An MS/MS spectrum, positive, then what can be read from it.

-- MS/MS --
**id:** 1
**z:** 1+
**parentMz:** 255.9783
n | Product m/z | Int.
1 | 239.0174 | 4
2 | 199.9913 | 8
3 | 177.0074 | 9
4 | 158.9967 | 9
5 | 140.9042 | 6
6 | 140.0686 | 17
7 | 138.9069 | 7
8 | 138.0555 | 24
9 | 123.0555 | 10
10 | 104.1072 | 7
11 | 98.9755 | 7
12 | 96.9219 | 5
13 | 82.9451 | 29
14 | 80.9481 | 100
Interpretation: No confident formula. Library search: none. Elutes at 39 s.

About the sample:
Sample origin: Rattus norvegicus
Acquired on: Q Exactive
Run details: sex: female
Title: Nicotine Feeding Response Metabolomics
Tags: nicotine, untargetted metabolomics
